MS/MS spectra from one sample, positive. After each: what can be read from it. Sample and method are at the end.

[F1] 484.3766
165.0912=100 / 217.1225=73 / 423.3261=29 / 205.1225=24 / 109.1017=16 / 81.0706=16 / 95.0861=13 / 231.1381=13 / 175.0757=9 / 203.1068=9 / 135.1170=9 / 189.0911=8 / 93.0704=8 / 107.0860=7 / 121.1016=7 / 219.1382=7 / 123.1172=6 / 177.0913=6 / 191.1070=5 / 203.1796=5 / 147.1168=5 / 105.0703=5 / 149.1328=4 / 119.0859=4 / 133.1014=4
Ion formula probably C31H50NO3+. It comes off at 9.8 min.
Peaks: 81.0706 C6H9+; 93.0704 C7H9+; 95.0861 C7H11+; 105.0703 C8H9+; 107.0860 C8H11+; 109.1017 C8H13+; 119.0859 C9H11+; 121.1016 C9H13+; 123.1172 C9H15+; 133.1014 C10H13+; 135.1170 C10H15+; 147.1168 C11H15+; 149.1328 C11H17+; 165.0912 C10H13O2+; 175.0757 C11H11O2+; 177.0913 C11H13O2+; 189.0911 C12H13O2+; 191.1070 C12H15O2+; 203.1068 C13H15O2+; 203.1796 C15H23+; 205.1225 C13H17O2+; 217.1225 C14H17O2+; 219.1382 C14H19O2+; 231.1381 C15H19O2+; 423.3261 C29H43O2+ loss of C2H7NO

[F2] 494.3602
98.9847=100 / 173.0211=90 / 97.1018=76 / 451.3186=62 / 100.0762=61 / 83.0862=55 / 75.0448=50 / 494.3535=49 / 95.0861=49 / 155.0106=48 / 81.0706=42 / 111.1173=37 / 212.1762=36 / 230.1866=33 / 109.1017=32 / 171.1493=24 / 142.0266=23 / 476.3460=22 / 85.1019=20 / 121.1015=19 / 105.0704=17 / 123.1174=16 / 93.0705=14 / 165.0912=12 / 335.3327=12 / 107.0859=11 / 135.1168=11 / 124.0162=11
Tentatively the lipid LPE O-20:1 (C25H52NO6P, [M+H]+). It comes off at 9.8 min.
Peaks: 75.0448 C3H7O2+; 81.0706 C6H9+; 83.0862 C6H11+; 85.1019 C6H13+; 93.0705 C7H9+; 95.0861 C7H11+; 97.1018 C7H13+; 98.9847 H4O4P+; 100.0762 C5H10NO+; 105.0704 C8H9+; 107.0859 C8H11+; 109.1017 C8H13+; 111.1173 C8H15+; 121.1015 C9H13+; 123.1174 C9H15+; 124.0162 C2H7NO3P+; 135.1168 C10H15+; 142.0266 C2H9NO4P+; 155.0106 C3H8O5P+; 165.0912 C10H13O2+; 173.0211 C3H10O6P+; 335.3327 C23H43O+; 451.3186 C23H48O6P+ loss of C2H5N

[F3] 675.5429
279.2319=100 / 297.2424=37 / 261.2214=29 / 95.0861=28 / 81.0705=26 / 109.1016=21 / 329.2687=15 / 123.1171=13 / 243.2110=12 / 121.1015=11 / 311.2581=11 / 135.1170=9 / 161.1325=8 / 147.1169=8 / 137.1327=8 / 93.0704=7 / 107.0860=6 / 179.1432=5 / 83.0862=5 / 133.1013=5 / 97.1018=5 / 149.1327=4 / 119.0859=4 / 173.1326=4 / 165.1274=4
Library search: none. Candidate ion formulas, none certain: C38H75O9+ 0.51; C37H76N2O6P+ 0.17. If right, neutral C38H74O9, [M+H]+. Under C38H75O9+: fragments: 329.2687 C19H37O4+, 311.2581 C19H35O3+, 297.2424 C18H33O3+, 279.2319 C18H31O2+, 261.2214 C18H29O+, 243.2110 C18H27+, 179.1432 C12H19O+, 173.1326 C13H17+, 165.1274 C11H17O+, 161.1325 C12H17+, 149.1327 C11H17+, 147.1169 C11H15+, 137.1327 C10H17+, 135.1170 C10H15+, 133.1013 C10H13+, 123.1171 C9H15+, 121.1015 C9H13+, 119.0859 C9H11+, 109.1016 C8H13+, 107.0860 C8H11+, 97.1018 C7H13+, 95.0861 C7H11+, 93.0704 C7H9+, 83.0862 C6H11+, 81.0705 C6H9+. It comes off at 9.8 min.

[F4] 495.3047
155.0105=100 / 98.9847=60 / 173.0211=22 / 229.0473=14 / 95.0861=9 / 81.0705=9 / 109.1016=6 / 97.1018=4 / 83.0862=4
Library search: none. No formula scored well. Small ions: 109.1016 C8H13+, 95.0861 C7H11+, 81.0705 C6H9+. It comes off at 9.8 min.

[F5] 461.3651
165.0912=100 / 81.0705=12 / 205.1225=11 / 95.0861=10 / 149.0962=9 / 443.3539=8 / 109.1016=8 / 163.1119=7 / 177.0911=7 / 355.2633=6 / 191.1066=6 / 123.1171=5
[M+H]+ of C29H48O4; a weak lead is 13'-carboxy-alpha-tocopherol, Cc1c(C)c2c(c(C)c1O)CCC(C)(CCCC(C)CCCC(C)CCCC(C)C(=O)O)O2 or something close to it. Likely class: Prenol lipids. It comes off at 9.8 min.
Chance of each structure for C29H48O4 [M+H]+: 13'-carboxy-alpha-tocopherol, Cc1c(C)c2c(c(C)c1O)CCC(C)(CCCC(C)CCCC(C)CCCC(C)C(=O)O)O2, p=55%; other, p=45%
Peaks: 81.0705 C6H9+; 95.0861 C7H11+; 109.1016 C8H13+; 123.1171 C9H15+; 149.0962 C10H13O+; 163.1119 C11H15O+; 165.0912 C10H13O2+; 177.0911 C11H13O2+; 191.1066 C12H15O2+; 205.1225 C13H17O2+; 443.3539 C29H47O3+ loss of H2O

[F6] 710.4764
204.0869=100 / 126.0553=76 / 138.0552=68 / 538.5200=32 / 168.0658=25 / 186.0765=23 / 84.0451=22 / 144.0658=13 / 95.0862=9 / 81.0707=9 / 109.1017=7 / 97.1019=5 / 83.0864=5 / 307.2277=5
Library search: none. Candidate ion formulas, none certain: C39H69NO8P+ 0.72. If right, neutral C39H68NO8P, [M+H]+. Under C39H69NO8P+: fragment formulas: 307.2277 C19H31O3+, 204.0869 C8H14NO5+, 186.0765 C8H12NO4+, 168.0658 C8H10NO3+, 144.0658 C6H10NO3+, 138.0552 C7H8NO2+, 126.0553 C6H8NO2+, 109.1017 C8H13+, 97.1019 C7H13+, 95.0862 C7H11+, 84.0451 C4H6NO+, 83.0864 C6H11+, 81.0707 C6H9+. It comes off at 9.9 min.

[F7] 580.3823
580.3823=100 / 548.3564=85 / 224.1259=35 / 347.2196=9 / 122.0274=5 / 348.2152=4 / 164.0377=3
Ion formula probably C30H55NNaO8+. This ion alone may not settle the call. It comes off at 9.9 min.
Peaks: 224.1259 C10H19NNaO3+; 347.2196 C19H32NaO4+; 348.2152 C18H31NNaO4+; 548.3564 C29H51NNaO7+ loss of CH4O; 580.3823 precursor

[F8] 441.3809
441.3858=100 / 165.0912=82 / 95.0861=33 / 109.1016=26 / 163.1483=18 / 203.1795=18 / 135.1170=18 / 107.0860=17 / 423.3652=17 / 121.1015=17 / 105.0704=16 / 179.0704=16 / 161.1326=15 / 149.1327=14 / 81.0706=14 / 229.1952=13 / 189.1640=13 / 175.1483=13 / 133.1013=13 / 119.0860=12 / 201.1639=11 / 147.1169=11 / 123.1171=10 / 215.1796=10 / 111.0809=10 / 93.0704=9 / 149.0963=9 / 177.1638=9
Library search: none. Candidate ion formulas, none certain: C24H49N4O3+ 0.29. Small ions: 163.1483 C12H19+, 161.1326 C12H17+, 149.1327 C11H17+, 149.0963 C10H13O+, 147.1169 C11H15+, 135.1170 C10H15+, 133.1013 C10H13+, 123.1171 C9H15+, 121.1015 C9H13+, 119.0860 C9H11+, 111.0809 C7H11O+, 109.1016 C8H13+, 107.0860 C8H11+, 105.0704 C8H9+, 95.0861 C7H11+, 93.0704 C7H9+, 81.0706 C6H9+. It comes off at 9.9 min.

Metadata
Sample origin: Mus musculus
Instrument: Q Exactive
Study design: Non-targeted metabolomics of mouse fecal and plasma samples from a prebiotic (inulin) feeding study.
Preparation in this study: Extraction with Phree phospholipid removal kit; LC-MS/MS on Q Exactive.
This injection: material: feces; treatment: inulin prebiotic; extract: Phree phospholipid removal kit
Title: Plasma and Fecal Samples
Tags: metabolomics, plasma
Accession: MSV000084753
